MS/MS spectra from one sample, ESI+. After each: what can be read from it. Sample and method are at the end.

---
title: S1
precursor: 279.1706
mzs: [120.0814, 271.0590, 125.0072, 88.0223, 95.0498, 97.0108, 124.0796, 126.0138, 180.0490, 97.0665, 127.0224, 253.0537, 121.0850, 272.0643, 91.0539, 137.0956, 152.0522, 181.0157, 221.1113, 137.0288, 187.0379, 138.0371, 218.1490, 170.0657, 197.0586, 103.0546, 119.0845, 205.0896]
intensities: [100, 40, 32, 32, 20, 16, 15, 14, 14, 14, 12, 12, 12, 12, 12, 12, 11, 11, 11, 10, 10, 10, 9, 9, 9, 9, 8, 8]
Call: C15H23N2O3+; most likely C15H22N2O3 as [M+H]+. No structure assigned. Much of the strong signal is not assigned to this ion. Eluted at 212 s.

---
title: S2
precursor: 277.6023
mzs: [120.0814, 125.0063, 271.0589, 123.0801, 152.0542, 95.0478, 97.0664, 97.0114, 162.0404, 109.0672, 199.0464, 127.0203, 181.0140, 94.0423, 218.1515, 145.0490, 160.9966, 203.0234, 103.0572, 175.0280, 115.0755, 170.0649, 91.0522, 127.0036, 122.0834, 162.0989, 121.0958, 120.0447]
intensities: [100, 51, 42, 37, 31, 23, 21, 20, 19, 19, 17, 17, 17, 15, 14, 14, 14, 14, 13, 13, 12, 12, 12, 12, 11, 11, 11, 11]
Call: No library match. No formula scored well. Eluted at 213 s.

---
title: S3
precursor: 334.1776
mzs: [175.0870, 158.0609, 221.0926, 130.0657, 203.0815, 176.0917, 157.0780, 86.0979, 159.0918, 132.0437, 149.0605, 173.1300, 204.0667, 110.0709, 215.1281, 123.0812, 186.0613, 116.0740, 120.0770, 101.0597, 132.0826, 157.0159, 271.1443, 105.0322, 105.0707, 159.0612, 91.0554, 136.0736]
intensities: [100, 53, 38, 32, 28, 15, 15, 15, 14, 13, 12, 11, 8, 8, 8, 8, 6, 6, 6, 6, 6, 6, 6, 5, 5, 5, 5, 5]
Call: C17H24N3O4+; most likely C17H23N3O4 as [M+H]+. No structure assigned. Likely class: Carboxylic acids and derivatives. Estimated probability 0.77. Eluted at 214 s.
Assigned peaks: 86.0979 = C5H12N+; 91.0554 = C7H7+; 101.0597 = C5H9O2+; 105.0707 = C8H9+; 110.0709 = C5H8N3+; 120.0770 = C3H10N3O2+; 130.0657 = C9H8N+; 132.0437 = C8H6NO+; 149.0605 = C9H9O2+; 158.0609 = C10H8NO+; 159.0918 = C10H11N2+; 173.1300 = C8H17N2O2+; 175.0870 = C10H11N2O+; 203.0815 = C11H11N2O2+; 204.0667 = C11H10NO3+; 215.1281 = C11H19O4+; 221.0926 = C11H13N2O3+; 271.1443 = C16H19N2O2+ loss of CH5NO2
Ranked candidates for C17H23N3O4 [M+H]+: CC(C)CC(NC(=O)C(N)CC1C(=O)Nc2ccccc21)C(=O)O: 11%; CC(C)CC(N)C(=O)NC(CC1C(=O)Nc2ccccc21)C(=O)O (in silico): 4%; other: 85%

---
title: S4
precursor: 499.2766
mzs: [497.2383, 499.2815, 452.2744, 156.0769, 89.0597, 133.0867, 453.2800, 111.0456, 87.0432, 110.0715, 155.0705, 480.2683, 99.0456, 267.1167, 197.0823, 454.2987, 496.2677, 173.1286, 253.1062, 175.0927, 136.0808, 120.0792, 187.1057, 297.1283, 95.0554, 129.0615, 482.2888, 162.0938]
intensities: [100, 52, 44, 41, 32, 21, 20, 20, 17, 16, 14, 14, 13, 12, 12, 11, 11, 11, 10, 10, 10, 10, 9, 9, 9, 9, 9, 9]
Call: Best ion formula, uncertain: C22H43O12+. A better scan would help confirm this. Eluted at 216 s.

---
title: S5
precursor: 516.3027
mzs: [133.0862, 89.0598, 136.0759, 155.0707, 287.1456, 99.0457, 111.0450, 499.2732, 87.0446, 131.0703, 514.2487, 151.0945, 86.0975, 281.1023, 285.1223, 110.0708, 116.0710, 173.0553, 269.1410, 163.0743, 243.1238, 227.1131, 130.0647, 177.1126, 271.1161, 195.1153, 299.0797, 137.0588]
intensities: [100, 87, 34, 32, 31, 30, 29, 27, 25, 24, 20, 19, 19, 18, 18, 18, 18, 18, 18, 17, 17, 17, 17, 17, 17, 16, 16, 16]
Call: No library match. Tentative formulas, best first: C23H42N5O8+, score 0.18. Fragments with one fitting formula: 173.0553 C6H9N2O4+, 116.0710 C5H10NO2+, 89.0598 C4H9O2+, 87.0446 C4H7O2+, 86.0975 C5H12N+. Eluted at 216 s.

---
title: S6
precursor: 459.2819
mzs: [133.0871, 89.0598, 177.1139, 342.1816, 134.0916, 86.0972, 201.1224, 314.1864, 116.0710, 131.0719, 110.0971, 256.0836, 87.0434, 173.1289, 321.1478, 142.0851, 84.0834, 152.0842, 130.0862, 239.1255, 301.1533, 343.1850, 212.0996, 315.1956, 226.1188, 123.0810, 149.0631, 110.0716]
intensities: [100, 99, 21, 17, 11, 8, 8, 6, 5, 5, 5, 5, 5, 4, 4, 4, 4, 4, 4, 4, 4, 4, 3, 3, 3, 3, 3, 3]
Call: Likely decaethylene glycol, OCCOCCOCCOCCOCCOCCOCCOCCOCCOCCO (C20H42O11, [M+H]+). Likely class: Organooxygen compounds. A better scan would help confirm this. Estimated probability 0.79. Eluted at 217 s.
Assigned peaks: 87.0434 = C4H7O2+; 89.0598 = C4H9O2+ (piece *CCOCCO); 131.0719 = C6H11O3+; 133.0871 = C6H13O3+ (piece *CCOCCOCCO); 177.1139 = C8H17O4+ (piece *CCOCCOCCOCCO)
Ranked candidates for C20H42O11 [M+H]+: decaethylene glycol, OCCOCCOCCOCCOCCOCCOCCOCCOCCOCCO: 79%; other: 21%

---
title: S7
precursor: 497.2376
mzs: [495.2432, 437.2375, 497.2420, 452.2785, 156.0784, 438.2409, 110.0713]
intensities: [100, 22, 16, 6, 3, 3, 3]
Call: Best ion formula, uncertain: C20H42KO11+. This ion alone may not settle the call. Much of the strong signal is not assigned to this ion. Eluted at 218 s.

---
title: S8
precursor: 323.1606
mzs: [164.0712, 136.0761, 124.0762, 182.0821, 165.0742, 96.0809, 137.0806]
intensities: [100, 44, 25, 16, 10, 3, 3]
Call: Best ion formula, uncertain: C16H23N2O5+. Estimated probability 0.51. Eluted at 220 s.
Assigned peaks: 124.0762 = C7H10NO+; 136.0761 = C8H10NO+; 164.0712 = C9H10NO2+; 182.0821 = C9H12NO3+

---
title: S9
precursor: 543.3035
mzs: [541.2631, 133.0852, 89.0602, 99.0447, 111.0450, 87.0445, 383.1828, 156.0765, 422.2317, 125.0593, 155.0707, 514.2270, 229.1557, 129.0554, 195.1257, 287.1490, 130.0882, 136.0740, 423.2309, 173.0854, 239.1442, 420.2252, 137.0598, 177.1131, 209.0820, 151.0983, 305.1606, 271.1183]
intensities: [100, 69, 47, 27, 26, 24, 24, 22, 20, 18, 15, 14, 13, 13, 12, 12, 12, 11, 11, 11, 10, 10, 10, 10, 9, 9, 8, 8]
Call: Best ion formula, uncertain: C24H47O13+. Estimated probability 0.57. Eluted at 222 s.
Assigned peaks: 87.0445 = C4H7O2+; 89.0602 = C4H9O2+; 99.0447 = C5H7O2+; 111.0450 = C6H7O2+; 125.0593 = C7H9O2+; 129.0554 = C6H9O3+; 133.0852 = C6H13O3+; 137.0598 = C8H9O2+; 151.0983 = C6H15O4+; 155.0707 = C8H11O3+; 177.1131 = C8H17O4+; 209.0820 = C11H13O4+; 239.1442 = C17H19O+; 271.1183 = C13H19O6+; 287.1490 = C14H23O6+; 305.1606 = C14H25O7+
Ranked candidates for C24H46O13 [M+H]+: O=C(CCCCC(=O)OCCOCCOCCOCCOCCO)OCCOCCOCCOCCO (in silico): 9%; OCCOCCOCCOCCOCCOC=COC=COCCOCCOCCOCCOCCO (in silico): 3%; other: 88%

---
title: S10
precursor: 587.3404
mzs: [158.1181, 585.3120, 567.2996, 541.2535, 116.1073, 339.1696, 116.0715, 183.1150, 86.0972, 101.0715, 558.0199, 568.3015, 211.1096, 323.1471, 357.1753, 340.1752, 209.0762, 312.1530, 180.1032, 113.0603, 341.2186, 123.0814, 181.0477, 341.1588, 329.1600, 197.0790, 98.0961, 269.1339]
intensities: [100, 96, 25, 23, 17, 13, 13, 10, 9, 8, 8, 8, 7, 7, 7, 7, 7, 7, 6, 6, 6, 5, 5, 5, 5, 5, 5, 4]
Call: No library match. No formula scored well. Fragments with one fitting formula: 116.0715 C5H10NO2+, 101.0715 C4H9N2O+, 86.0972 C5H12N+. Eluted at 223 s.

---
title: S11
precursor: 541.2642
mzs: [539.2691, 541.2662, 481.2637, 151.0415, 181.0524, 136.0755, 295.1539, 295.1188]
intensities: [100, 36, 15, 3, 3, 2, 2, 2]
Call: Best ion formula, uncertain: C22H46KO12+. This ion alone may not settle the call. Much of the strong signal is not assigned to this ion. Eluted at 225 s.

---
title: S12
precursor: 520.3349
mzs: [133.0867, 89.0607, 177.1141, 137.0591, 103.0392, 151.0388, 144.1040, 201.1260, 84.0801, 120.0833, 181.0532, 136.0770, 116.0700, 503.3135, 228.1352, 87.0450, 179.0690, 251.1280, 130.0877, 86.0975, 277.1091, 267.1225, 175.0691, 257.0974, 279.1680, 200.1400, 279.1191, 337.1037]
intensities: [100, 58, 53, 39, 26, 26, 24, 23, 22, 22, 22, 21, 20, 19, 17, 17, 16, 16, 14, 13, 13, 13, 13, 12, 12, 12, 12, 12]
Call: Best ion formula, uncertain: C22H50NO12+. Estimated probability 0.76. Eluted at 226 s.
Assigned peaks: 87.0450 = C4H7O2+; 89.0607 = C4H9O2+; 103.0392 = C4H7O3+; 133.0867 = C6H13O3+; 137.0591 = C8H9O2+; 151.0388 = C8H7O3+; 177.1141 = C8H17O4+; 251.1280 = C14H19O4+; 267.1225 = C14H19O5+; 277.1091 = C15H17O5+

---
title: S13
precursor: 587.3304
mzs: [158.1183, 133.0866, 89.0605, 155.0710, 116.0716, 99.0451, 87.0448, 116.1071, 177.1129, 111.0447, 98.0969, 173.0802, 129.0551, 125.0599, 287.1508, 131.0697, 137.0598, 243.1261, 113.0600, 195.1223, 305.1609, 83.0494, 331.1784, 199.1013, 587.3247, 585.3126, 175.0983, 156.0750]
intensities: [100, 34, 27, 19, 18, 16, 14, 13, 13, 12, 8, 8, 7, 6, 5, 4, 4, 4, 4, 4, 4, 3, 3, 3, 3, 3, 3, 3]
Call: C26H51O14+; most likely C26H50O14 as [M+H]+. No structure assigned. A better scan would help confirm this. Estimated probability 0.83. Eluted at 227 s.
Assigned peaks: 87.0448 = C4H7O2+; 89.0605 = C4H9O2+; 99.0451 = C5H7O2+; 111.0447 = C6H7O2+; 125.0599 = C7H9O2+; 129.0551 = C6H9O3+; 131.0697 = C6H11O3+; 133.0866 = C6H13O3+; 137.0598 = C8H9O2+; 155.0710 = C8H11O3+; 173.0802 = C8H13O4+; 177.1129 = C8H17O4+; 287.1508 = C14H23O6+; 587.3247 = C26H51O14+ precursor
Ranked candidates for C26H50O14 [M+H]+: OCCOCCOCCOCCOCCOC1COC2C(OCCOCCOCCOCCOCCO)COC12 (in silico): 7%; O=C(CCCCC(=O)OCCOCCOCCOCCOCCO)OCCOCCOCCOCCOCCO (in silico): 3%; other: 90%

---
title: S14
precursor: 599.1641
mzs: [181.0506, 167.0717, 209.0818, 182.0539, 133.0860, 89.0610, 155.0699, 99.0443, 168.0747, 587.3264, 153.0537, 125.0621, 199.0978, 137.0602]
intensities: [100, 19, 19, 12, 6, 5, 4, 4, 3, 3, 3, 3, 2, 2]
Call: Best ion formula, uncertain: C26H31O16+. Estimated probability 0.53. Eluted at 228 s.
Assigned peaks: 89.0610 = C4H9O2+; 99.0443 = C5H7O2+; 133.0860 = C6H13O3+; 155.0699 = C8H11O3+; 167.0717 = C9H11O3+; 181.0506 = C9H9O4+; 209.0818 = C11H13O4+

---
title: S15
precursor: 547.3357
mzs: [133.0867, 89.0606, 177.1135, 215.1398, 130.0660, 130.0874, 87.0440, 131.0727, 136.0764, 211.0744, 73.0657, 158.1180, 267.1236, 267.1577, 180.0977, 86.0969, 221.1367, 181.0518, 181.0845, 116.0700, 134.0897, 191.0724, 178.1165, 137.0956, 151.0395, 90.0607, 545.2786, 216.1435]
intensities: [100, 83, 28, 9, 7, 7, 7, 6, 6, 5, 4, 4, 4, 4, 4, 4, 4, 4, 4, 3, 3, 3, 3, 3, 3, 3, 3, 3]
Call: Likely dodecaethylene glycol, OCCOCCOCCOCCOCCOCCOCCOCCOCCOCCOCCOCCO (C24H50O13, [M+H]+). Likely class: Organooxygen compounds. Estimated probability 0.79. Eluted at 230 s.
Assigned peaks: 73.0657 = C4H9O+; 87.0440 = C4H7O2+; 89.0606 = C4H9O2+ (piece *CCOCCO); 133.0867 = C6H13O3+ (piece *CCOCCOCCO); 177.1135 = C8H17O4+ (piece *CCOCCOCCOCCO); 211.0744 = C14H11O2+; 267.1236 = C14H19O5+; 267.1577 = C15H23O4+
Ranked candidates for C24H50O13 [M+H]+: dodecaethylene glycol, OCCOCCOCCOCCOCCOCCOCCOCCOCCOCCOCCOCCO: 79%; other: 21%

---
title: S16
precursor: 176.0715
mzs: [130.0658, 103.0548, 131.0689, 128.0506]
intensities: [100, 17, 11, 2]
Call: Likely Indole-3-acetic acid, O=C(O)Cc1c[nH]c2ccccc12 (C10H9NO2, [M+H]+). Likely class: Indoles and derivatives. Estimated probability 0.71. Eluted at 231 s.
Assigned peaks: 103.0548 = C8H7+ loss of C2H3NO2; 130.0658 = C9H8N+ indolylmethyl (quinolinium)
Ranked candidates for C10H9NO2 [M+H]+: Indole-3-acetic acid, O=C(O)Cc1c[nH]c2ccccc12: 71%; other: 29%

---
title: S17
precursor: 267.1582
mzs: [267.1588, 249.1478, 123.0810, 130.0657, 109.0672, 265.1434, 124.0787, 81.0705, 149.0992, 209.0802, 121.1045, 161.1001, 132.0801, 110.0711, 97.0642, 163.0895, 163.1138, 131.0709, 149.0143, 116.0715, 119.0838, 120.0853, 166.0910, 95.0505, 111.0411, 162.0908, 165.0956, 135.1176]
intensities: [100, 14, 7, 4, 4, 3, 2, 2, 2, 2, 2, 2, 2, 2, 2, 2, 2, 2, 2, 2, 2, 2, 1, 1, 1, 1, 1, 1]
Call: C15H23O4+; most likely C15H22O4 as [M+H]+. No structure assigned. Eluted at 232 s.

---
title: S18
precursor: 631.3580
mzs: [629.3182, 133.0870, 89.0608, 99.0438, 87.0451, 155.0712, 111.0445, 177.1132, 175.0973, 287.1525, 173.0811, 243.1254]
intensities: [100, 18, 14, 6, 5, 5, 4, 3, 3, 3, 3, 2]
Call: Best ion formula, uncertain: C28H55O15+. A better scan would help confirm this. Much of the strong signal is not assigned to this ion. Eluted at 234 s.

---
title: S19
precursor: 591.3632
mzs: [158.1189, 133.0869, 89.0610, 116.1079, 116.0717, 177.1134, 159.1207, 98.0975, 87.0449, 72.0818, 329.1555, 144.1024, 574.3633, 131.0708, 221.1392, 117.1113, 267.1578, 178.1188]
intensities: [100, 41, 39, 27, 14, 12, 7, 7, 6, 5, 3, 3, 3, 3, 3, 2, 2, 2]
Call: Ion formula C26H55O14+; adduct and structure open. A better scan would help confirm this. Much of the strong signal is not assigned to this ion. Eluted at 235 s.

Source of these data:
Species: Homo sapiens
MS platform: maXis
This injection: method: C18 RP-UHPLC, positive ESI, Bruker maXis Impact HD; extract: 90% ethanol, resuspended in 50% methanol; material: feces (swab extract)
Data set: feeding study
Keywords: human, fecal, swab wash test
